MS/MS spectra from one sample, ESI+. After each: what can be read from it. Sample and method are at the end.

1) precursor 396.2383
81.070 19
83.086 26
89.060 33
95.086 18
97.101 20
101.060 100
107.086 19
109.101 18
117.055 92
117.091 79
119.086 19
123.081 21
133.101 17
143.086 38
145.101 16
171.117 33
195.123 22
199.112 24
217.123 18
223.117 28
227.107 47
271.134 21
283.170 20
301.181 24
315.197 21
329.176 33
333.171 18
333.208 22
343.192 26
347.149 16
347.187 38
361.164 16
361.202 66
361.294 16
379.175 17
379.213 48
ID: C21H34NO6+; most likely C21H30O6 as [M+NH4]+. No structure assigned. Confidence 0.87. tR 9.1 min.
Fragment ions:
- 81.070: C6H9+
- 83.086: C6H11+
- 95.086: C7H11+
- 97.101: C7H13+
- 101.060: C5H9O2+
- 107.086: C8H11+
- 109.101: C8H13+
- 117.055: C5H9O3+
- 117.091: C6H13O2+
- 119.086: C9H11+
- 123.081: C8H11O+
- 133.101: C10H13+
- 143.086: C11H11+
- 145.101: C11H13+
- 171.117: C13H15+
- 195.123: C8H19O5+
- 199.112: C14H15O+
- 217.123: C14H17O2+
- 223.117: C9H19O6+
- 283.170: C19H23O2+
- 301.181: C19H25O3+ (loss of C2H9NO3)
- 315.197: C20H27O3+ (loss of CH7NO3)
- 329.176: C20H25O4+ (loss of CH9NO2)
- 333.171: C19H25O5+ (loss of C2H9NO)
- 361.202: C21H29O5+ (loss of H2O + NH3)
- 379.213: C21H31O6+ (loss of NH3)

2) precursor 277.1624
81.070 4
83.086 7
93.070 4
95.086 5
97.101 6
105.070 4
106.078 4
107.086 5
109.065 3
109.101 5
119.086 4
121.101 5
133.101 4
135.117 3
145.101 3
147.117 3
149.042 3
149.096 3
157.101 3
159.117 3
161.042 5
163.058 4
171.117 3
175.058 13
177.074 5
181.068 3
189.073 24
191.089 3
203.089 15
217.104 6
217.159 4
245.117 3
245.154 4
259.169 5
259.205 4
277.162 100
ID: Ion formula probably C17H25OS+. A better scan would help confirm this. Confidence 0.90. tR 10.0 min.
Fragment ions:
- 81.070: C6H9+
- 83.086: C6H11+
- 93.070: C7H9+
- 95.086: C7H11+
- 97.101: C7H13+
- 105.070: C8H9+
- 106.078: C8H10+•
- 107.086: C8H11+
- 109.065: C7H9O+
- 109.101: C8H13+
- 119.086: C9H11+
- 121.101: C9H13+
- 133.101: C10H13+
- 135.117: C10H15+
- 145.101: C11H13+
- 147.117: C11H15+
- 149.042: C9H9S+
- 149.096: C10H13O+
- 157.101: C12H13+
- 159.117: C12H15+
- 161.042: C10H9S+
- 163.058: C10H11S+
- 171.117: C13H15+
- 175.058: C11H11S+
- 177.074: C11H13S+
- 181.068: C10H13OS+ (loss of C7H12)
- 189.073: C12H13S+ (loss of C5H12O)
- 191.089: C12H15S+ (loss of C5H10O)
- 203.089: C13H15S+ (loss of C4H10O)
- 217.104: C14H17S+ (loss of C3H8O)
- 217.159: C15H21O+ (loss of C2H4S)
- 277.162: precursor

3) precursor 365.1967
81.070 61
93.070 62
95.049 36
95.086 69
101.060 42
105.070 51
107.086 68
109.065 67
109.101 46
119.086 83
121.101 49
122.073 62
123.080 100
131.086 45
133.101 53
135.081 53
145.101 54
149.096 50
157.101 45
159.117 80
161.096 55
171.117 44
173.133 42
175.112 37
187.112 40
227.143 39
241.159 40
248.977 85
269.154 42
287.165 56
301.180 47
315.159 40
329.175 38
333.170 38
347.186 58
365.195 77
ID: C20H29O6+; most likely C20H28O6 as [M+H]+. No structure assigned. Confidence 0.86. tR 9.0 min.
Fragment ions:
- 81.070: C6H9+
- 93.070: C7H9+
- 95.049: C6H7O+
- 95.086: C7H11+
- 101.060: C5H9O2+
- 105.070: C8H9+
- 107.086: C8H11+
- 109.065: C7H9O+
- 109.101: C8H13+
- 119.086: C9H11+
- 121.101: C9H13+
- 122.073: C8H10O+•
- 123.080: C8H11O+
- 131.086: C10H11+
- 133.101: C10H13+
- 135.081: C9H11O+
- 145.101: C11H13+
- 149.096: C10H13O+
- 157.101: C12H13+
- 159.117: C12H15+
- 161.096: C11H13O+
- 171.117: C13H15+
- 173.133: C13H17+
- 175.112: C12H15O+
- 187.112: C13H15O+
- 227.143: C16H19O+
- 241.159: C17H21O+
- 269.154: C18H21O2+ (loss of C2H8O4)
- 287.165: C18H23O3+ (loss of C2H6O3)
- 301.180: C19H25O3+ (loss of CH2O2 + H2O)
- 315.159: C19H23O4+ (loss of CH6O2)
- 329.175: C20H25O4+ (loss of 2 H2O)
- 333.170: C19H25O5+ (loss of CH4O)
- 347.186: C20H27O5+ (loss of H2O)
- 365.195: precursor

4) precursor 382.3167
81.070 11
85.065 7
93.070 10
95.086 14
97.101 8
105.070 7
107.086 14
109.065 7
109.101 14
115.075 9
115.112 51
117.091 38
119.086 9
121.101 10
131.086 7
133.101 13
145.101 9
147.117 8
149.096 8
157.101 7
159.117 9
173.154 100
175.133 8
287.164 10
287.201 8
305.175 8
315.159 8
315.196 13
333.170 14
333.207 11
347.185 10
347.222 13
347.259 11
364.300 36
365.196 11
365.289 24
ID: Fragments with one fitting formula: 173.154 C10H21O2+, 159.117 C12H15+, 157.101 C12H13+, 149.096 C10H13O+, 147.117 C11H15+, 145.101 C11H13+, 133.101 C10H13+, 131.086 C10H11+, 121.101 C9H13+, 119.086 C9H11+, 117.091 C6H13O2+, 115.112 C7H15O+, 115.075 C6H11O2+, 109.101 C8H13+, 109.065 C7H9O+, 107.086 C8H11+, 105.070 C8H9+, 97.101 C7H13+, 95.086 C7H11+, 93.070 C7H9+, 85.065 C5H9O+, 81.070 C6H9+. tR 9.8 min.

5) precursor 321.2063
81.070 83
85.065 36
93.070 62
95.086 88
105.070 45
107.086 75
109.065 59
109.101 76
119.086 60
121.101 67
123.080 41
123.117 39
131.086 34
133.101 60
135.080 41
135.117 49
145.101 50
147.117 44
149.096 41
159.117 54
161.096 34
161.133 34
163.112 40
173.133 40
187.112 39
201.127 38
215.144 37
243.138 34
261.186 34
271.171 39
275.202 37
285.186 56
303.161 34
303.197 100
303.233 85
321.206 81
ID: The ion is C19H29O4+. A better scan would help confirm this. Confidence 0.98. tR 9.5 min.
Fragment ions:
- 81.070: C6H9+
- 85.065: C5H9O+
- 93.070: C7H9+
- 95.086: C7H11+
- 105.070: C8H9+
- 107.086: C8H11+
- 109.065: C7H9O+
- 109.101: C8H13+
- 119.086: C9H11+
- 121.101: C9H13+
- 123.080: C8H11O+
- 123.117: C9H15+
- 131.086: C10H11+
- 133.101: C10H13+
- 135.080: C9H11O+
- 135.117: C10H15+
- 145.101: C11H13+
- 147.117: C11H15+
- 149.096: C10H13O+
- 159.117: C12H15+
- 161.096: C11H13O+
- 161.133: C12H17+
- 163.112: C11H15O+
- 173.133: C13H17+
- 187.112: C13H15O+
- 201.127: C14H17O+
- 215.144: C15H19O+
- 243.138: C16H19O2+ (loss of C3H10O2)
- 261.186: C17H25O2+ (loss of C2H4O2)
- 271.171: C18H23O2+ (loss of CH6O2)
- 275.202: C18H27O2+ (loss of CH2O2)
- 285.186: C19H25O2+ (loss of 2 H2O)
- 303.197: C19H27O3+ (loss of H2O)
- 321.206: precursor

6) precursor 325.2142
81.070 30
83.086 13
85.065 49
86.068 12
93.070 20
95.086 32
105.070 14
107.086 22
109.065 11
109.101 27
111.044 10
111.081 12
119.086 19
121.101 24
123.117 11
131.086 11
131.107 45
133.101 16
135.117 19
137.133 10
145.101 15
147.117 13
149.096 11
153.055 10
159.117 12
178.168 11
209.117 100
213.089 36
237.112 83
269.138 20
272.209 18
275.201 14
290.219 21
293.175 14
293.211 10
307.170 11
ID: Fragments with one fitting formula: 159.117 C12H15+, 153.055 C8H9O3+, 149.096 C10H13O+, 147.117 C11H15+, 145.101 C11H13+, 137.133 C10H17+, 135.117 C10H15+, 133.101 C10H13+, 131.107 C7H15O2+, 131.086 C10H11+, 123.117 C9H15+, 121.101 C9H13+, 119.086 C9H11+, 111.081 C7H11O+, 111.044 C6H7O2+, 109.101 C8H13+, 109.065 C7H9O+, 107.086 C8H11+, 105.070 C8H9+, 95.086 C7H11+, 93.070 C7H9+, 85.065 C5H9O+, 83.086 C6H11+, 81.070 C6H9+. tR 10.2 min.

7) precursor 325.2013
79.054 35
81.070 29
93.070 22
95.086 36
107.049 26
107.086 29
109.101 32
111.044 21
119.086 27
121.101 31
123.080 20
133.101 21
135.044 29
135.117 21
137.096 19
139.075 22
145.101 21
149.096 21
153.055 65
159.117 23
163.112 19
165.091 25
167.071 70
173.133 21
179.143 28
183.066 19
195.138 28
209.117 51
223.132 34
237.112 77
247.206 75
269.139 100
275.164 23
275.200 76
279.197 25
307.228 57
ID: C18H29O5+; most likely C18H28O5 as [M+H]+. No structure assigned. Confidence 0.84. tR 9.9 min.
Fragment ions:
- 79.054: C6H7+
- 81.070: C6H9+
- 93.070: C7H9+
- 95.086: C7H11+
- 107.049: C7H7O+
- 107.086: C8H11+
- 109.101: C8H13+
- 111.044: C6H7O2+
- 119.086: C9H11+
- 121.101: C9H13+
- 123.080: C8H11O+
- 133.101: C10H13+
- 135.044: C8H7O2+
- 135.117: C10H15+
- 137.096: C9H13O+
- 139.075: C8H11O2+
- 145.101: C11H13+
- 149.096: C10H13O+
- 153.055: C8H9O3+
- 159.117: C12H15+
- 163.112: C11H15O+
- 165.091: C10H13O2+
- 167.071: C9H11O3+
- 173.133: C13H17+
- 179.143: C12H19O+
- 183.066: C9H11O4+
- 195.138: C12H19O2+
- 209.117: C12H17O3+
- 223.132: C13H19O3+
- 237.112: C13H17O4+ (loss of C5H12O)
- 247.206: C17H27O+ (loss of CH2O4)
- 269.139: C14H21O5+ (loss of C4H8)
- 275.164: C17H23O3+ (loss of CH6O2)

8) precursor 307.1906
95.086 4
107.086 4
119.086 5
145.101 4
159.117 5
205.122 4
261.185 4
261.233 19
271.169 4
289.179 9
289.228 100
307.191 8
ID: The ion is C18H27O4+. Much of the strong signal is not assigned to this ion. tR 8.8 min.

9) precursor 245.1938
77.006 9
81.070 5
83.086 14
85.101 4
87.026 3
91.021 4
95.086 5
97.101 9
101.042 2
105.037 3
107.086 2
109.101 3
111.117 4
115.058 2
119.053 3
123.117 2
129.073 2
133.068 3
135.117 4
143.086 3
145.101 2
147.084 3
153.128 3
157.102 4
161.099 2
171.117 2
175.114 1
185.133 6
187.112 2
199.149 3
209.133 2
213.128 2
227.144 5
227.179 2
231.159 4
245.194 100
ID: C14H29OS+; most likely C14H28OS as [M+H]+. No structure assigned. Confidence 0.86. tR 10.3 min.
Fragment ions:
- 77.006: C2H5OS+
- 81.070: C6H9+
- 83.086: C6H11+
- 85.101: C6H13+
- 87.026: C4H7S+
- 91.021: C3H7OS+
- 95.086: C7H11+
- 97.101: C7H13+
- 101.042: C5H9S+
- 105.037: C4H9OS+
- 107.086: C8H11+
- 109.101: C8H13+
- 111.117: C8H15+
- 115.058: C6H11S+
- 119.053: C5H11OS+
- 123.117: C9H15+
- 129.073: C7H13S+
- 133.068: C6H13OS+
- 147.084: C7H15OS+ (loss of C7H14)
- 153.128: C10H17O+ (loss of C4H12S)
- 161.099: C8H17OS+ (loss of C6H12)
- 245.194: precursor

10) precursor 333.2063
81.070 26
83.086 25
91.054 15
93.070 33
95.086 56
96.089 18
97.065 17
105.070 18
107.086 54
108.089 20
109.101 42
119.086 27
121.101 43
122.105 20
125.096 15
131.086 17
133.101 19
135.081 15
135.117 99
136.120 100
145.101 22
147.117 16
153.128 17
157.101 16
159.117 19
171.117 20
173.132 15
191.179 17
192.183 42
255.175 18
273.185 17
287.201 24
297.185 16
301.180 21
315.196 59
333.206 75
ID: C20H29O4+; most likely C20H28O4 as [M+H]+. No structure assigned. Confidence 0.79. tR 9.8 min.
Fragment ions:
- 81.070: C6H9+
- 83.086: C6H11+
- 91.054: C7H7+
- 93.070: C7H9+
- 95.086: C7H11+
- 97.065: C6H9O+
- 105.070: C8H9+
- 107.086: C8H11+
- 109.101: C8H13+
- 119.086: C9H11+
- 121.101: C9H13+
- 125.096: C8H13O+
- 131.086: C10H11+
- 133.101: C10H13+
- 135.081: C9H11O+
- 135.117: C10H15+
- 145.101: C11H13+
- 147.117: C11H15+
- 153.128: C10H17O+
- 157.101: C12H13+
- 159.117: C12H15+
- 171.117: C13H15+
- 173.132: C13H17+
- 191.179: C14H23+
- 255.175: C18H23O+ (loss of C2H6O3)
- 273.185: C18H25O2+ (loss of C2H4O2)
- 287.201: C19H27O2+ (loss of CH2O2)
- 297.185: C20H25O2+ (loss of 2 H2O)
- 301.180: C19H25O3+ (loss of CH4O)
- 315.196: C20H27O3+ (loss of H2O)
- 333.206: precursor

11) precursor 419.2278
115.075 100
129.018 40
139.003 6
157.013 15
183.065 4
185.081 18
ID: [M+H]+ of C20H34O9; a weak lead is CCCCOC(=O)COC(=O)CC(O)(CC(=O)OCCCC)C(=O)OCCCC or something close to it. Class: Carboxylic acids and derivatives. Confidence 0.51. tR 10.1 min.
Fragment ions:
- 115.075: C6H11O2+
- 129.018: C5H5O4+
- 157.013: C6H5O5+
- 183.065: C9H11O4+
- 185.081: C9H13O4+

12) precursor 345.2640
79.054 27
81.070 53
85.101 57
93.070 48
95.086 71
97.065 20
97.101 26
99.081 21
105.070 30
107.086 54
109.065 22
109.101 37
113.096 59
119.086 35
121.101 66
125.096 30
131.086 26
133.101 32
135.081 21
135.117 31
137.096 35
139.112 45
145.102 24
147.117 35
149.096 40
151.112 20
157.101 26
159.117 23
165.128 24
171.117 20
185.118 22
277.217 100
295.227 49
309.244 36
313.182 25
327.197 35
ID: Tentatively the lipid FA 18:1;O3 methyl ester (C19H36O5, [M+H]+). Confidence 0.53. tR 9.8 min.
Fragment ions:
- 79.054: C6H7+
- 81.070: C6H9+
- 85.101: C6H13+
- 93.070: C7H9+
- 95.086: C7H11+
- 97.065: C6H9O+
- 97.101: C7H13+
- 99.081: C6H11O+
- 105.070: C8H9+
- 107.086: C8H11+
- 109.065: C7H9O+
- 109.101: C8H13+
- 113.096: C7H13O+
- 119.086: C9H11+
- 121.101: C9H13+
- 125.096: C8H13O+
- 131.086: C10H11+
- 133.101: C10H13+
- 135.081: C9H11O+
- 135.117: C10H15+
- 137.096: C9H13O+
- 139.112: C9H15O+
- 145.102: C11H13+
- 147.117: C11H15+
- 149.096: C10H13O+
- 151.112: C10H15O+
- 157.101: C12H13+
- 159.117: C12H15+
- 165.128: C11H17O+
- 171.117: C13H15+
- 185.118: C10H17O3+
- 277.217: C18H29O2+ (loss of CH8O3)
- 295.227: C18H31O3+ (loss of CH6O2)

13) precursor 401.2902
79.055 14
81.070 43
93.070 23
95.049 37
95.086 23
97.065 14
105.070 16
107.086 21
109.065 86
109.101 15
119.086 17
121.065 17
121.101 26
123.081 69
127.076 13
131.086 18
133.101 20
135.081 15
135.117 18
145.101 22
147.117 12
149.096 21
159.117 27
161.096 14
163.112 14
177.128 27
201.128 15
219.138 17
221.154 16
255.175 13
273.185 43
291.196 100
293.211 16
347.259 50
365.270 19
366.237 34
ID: Neutral losses: 2 H2O to 365.270, 3 H2O to 347.259. Formula candidates: C22H41O6+ (81% of fragment height). The first would be C22H40O6 as [M+H]+. If C22H41O6+: fragments: 365.270 C22H37O4+, 347.259 C22H35O3+, 219.138 C14H19O2+, 201.128 C14H17O+, 177.128 C12H17O+, 163.112 C11H15O+, 161.096 C11H13O+, 159.117 C12H15+, 149.096 C10H13O+, 147.117 C11H15+, 145.101 C11H13+, 135.117 C10H15+, 135.081 C9H11O+, 133.101 C10H13+, 131.086 C10H11+, 127.076 C7H11O2+, 123.081 C8H11O+, 121.101 C9H13+, 121.065 C8H9O+, 119.086 C9H11+, 109.101 C8H13+, 109.065 C7H9O+, 107.086 C8H11+, 105.070 C8H9+, 97.065 C6H9O+, 95.086 C7H11+, 95.049 C6H7O+, 93.070 C7H9+, 81.070 C6H9+, 79.055 C6H7+. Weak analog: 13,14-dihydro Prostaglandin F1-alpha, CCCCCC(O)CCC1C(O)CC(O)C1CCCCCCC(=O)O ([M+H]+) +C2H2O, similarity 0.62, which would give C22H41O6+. tR 10.0 min.

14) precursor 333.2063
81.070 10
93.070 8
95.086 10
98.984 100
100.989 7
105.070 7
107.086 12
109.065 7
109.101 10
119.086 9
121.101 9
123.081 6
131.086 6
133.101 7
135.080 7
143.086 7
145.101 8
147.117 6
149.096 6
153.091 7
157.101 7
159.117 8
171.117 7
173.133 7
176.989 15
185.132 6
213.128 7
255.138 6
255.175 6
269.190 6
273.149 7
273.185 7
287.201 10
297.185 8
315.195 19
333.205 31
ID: The ion is C20H29O4+. Much of the strong signal is not assigned to this ion. tR 9.5 min.

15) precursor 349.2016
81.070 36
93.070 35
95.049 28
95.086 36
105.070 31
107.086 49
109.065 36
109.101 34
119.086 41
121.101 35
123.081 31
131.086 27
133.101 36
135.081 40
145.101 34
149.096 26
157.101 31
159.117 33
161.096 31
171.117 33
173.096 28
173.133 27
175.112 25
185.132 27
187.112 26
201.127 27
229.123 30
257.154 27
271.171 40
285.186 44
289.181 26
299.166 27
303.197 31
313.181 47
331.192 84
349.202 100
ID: C20H29O5+; most likely C20H28O5 as [M+H]+. No structure assigned. Confidence 0.89. tR 8.9 min.
Fragment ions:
- 81.070: C6H9+
- 93.070: C7H9+
- 95.049: C6H7O+
- 95.086: C7H11+
- 105.070: C8H9+
- 107.086: C8H11+
- 109.065: C7H9O+
- 109.101: C8H13+
- 119.086: C9H11+
- 121.101: C9H13+
- 123.081: C8H11O+
- 131.086: C10H11+
- 133.101: C10H13+
- 135.081: C9H11O+
- 145.101: C11H13+
- 149.096: C10H13O+
- 157.101: C12H13+
- 159.117: C12H15+
- 161.096: C11H13O+
- 171.117: C13H15+
- 173.096: C12H13O+
- 173.133: C13H17+
- 175.112: C12H15O+
- 185.132: C14H17+
- 187.112: C13H15O+
- 201.127: C14H17O+
- 229.123: C15H17O2+
- 257.154: C17H21O2+ (loss of C3H8O3)
- 285.186: C19H25O2+ (loss of CH2O2 + H2O)
- 289.181: C18H25O3+ (loss of C2H4O2)
- 313.181: C20H25O3+ (loss of 2 H2O)
- 349.202: precursor

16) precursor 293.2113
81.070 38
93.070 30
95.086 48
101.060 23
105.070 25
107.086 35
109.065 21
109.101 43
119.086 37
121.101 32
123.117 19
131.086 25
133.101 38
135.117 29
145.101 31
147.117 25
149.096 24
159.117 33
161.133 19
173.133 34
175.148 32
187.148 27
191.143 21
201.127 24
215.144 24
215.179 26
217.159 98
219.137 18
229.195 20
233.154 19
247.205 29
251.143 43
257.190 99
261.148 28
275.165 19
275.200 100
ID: C18H29O3+; most likely C18H28O3 as [M+H]+. No structure assigned. Confidence 0.83. tR 10.1 min.
Fragment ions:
- 81.070: C6H9+
- 93.070: C7H9+
- 95.086: C7H11+
- 101.060: C5H9O2+
- 105.070: C8H9+
- 107.086: C8H11+
- 109.065: C7H9O+
- 109.101: C8H13+
- 119.086: C9H11+
- 121.101: C9H13+
- 123.117: C9H15+
- 131.086: C10H11+
- 133.101: C10H13+
- 135.117: C10H15+
- 145.101: C11H13+
- 147.117: C11H15+
- 149.096: C10H13O+
- 159.117: C12H15+
- 161.133: C12H17+
- 173.133: C13H17+
- 175.148: C13H19+
- 187.148: C14H19+
- 191.143: C13H19O+
- 215.144: C15H19O+ (loss of C3H10O2)
- 215.179: C16H23+ (loss of C2H6O3)
- 217.159: C15H21O+ (loss of C3H8O2)
- 219.137: C14H19O2+ (loss of C4H10O)
- 229.195: C17H25+ (loss of CH2O2 + H2O)
- 233.154: C15H21O2+ (loss of C3H8O)
- 257.190: C18H25O+ (loss of 2 H2O)

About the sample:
Source given for the study: environmental samples
Instrument: Q Exactive
Preparation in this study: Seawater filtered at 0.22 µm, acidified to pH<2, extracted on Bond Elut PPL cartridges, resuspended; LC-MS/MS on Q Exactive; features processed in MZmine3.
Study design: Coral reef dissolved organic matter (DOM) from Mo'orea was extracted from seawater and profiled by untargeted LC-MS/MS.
Setting: coral reef, Mo'orea
Material: seawater DOM (PPL extract)
Method: Q Exactive LC-MS/MS, PPL extract
Data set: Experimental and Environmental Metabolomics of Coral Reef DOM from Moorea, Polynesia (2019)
